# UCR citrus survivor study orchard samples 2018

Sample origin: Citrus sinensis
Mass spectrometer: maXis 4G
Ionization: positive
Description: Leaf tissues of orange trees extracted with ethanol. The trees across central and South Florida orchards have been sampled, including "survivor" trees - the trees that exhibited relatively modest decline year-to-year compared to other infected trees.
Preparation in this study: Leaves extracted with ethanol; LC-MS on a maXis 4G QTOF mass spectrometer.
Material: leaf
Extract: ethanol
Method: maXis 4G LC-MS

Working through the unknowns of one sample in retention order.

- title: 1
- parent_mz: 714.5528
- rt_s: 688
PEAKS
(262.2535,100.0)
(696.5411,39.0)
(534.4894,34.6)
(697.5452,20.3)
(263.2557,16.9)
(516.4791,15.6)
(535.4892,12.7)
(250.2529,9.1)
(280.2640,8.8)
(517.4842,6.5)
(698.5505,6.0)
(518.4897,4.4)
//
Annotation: A weak lead: HexCer 34:2;O3, C40H75NO9, [M+H]+.
Peaks:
- m/z 696.5411 C40H74NO8+ (H2O lost)
- m/z 280.2640 C18H34NO+
- m/z 262.2535 C18H32N+
- m/z 250.2529 C17H32N+

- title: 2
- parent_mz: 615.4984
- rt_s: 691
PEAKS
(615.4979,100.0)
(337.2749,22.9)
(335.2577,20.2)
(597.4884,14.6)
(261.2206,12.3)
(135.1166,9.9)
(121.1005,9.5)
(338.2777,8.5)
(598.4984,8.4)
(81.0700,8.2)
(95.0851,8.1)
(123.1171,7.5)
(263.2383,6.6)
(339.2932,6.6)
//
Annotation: The ion is C39H67O5+. Class: Glycerolipids.
Peaks:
- m/z 615.4979 precursor
- m/z 597.4884 C39H65O4+ (H2O lost)
- m/z 335.2577 C21H35O3+
- m/z 261.2206 C18H29O+
- m/z 135.1166 C10H15+
- m/z 123.1171 C9H15+
- m/z 121.1005 C9H13+
- m/z 95.0851 C7H11+
- m/z 81.0700 C6H9+

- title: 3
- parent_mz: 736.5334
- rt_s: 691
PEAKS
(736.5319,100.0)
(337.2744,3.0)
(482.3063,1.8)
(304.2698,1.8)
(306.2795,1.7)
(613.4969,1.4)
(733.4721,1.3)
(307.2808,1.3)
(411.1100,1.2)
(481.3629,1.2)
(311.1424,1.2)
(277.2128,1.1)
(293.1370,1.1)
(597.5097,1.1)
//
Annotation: Ion formula probably C40H75NNaO9+. A better scan would help confirm this.

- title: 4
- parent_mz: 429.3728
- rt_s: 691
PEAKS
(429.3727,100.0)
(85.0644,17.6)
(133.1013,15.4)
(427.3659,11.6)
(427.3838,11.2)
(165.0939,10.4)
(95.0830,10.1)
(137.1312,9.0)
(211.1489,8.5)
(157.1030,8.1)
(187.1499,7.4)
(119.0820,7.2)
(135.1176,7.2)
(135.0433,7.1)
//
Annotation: Ion formula probably C29H49O2+.

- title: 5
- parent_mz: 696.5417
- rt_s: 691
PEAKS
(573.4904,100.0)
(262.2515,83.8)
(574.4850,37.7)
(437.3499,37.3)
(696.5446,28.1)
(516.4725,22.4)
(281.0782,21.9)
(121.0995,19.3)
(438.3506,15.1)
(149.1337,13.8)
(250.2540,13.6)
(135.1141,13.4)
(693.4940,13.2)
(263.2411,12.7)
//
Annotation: Ion formula probably C40H74NO8+.

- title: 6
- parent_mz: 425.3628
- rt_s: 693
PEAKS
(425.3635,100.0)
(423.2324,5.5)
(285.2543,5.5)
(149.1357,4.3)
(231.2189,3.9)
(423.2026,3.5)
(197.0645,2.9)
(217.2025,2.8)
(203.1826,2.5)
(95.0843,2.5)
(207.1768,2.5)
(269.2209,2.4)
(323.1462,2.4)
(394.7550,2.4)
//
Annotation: Ion formula probably C26H49O4+. A better scan would help confirm this.

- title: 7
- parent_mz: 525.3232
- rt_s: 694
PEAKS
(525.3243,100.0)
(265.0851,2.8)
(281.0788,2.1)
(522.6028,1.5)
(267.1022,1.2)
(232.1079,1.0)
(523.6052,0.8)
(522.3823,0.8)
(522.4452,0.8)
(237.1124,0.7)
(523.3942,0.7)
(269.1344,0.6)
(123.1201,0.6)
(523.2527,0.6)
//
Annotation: Ion formula probably C36H42N2Na+. Another ion of the same compound would help confirm this.

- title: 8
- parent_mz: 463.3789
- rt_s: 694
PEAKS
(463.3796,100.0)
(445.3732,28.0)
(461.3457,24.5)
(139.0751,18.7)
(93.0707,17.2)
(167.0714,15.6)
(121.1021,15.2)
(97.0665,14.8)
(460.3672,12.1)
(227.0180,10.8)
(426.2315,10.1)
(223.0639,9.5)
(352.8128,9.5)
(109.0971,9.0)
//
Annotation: The ion is C29H51O4+. A better scan would help confirm this.
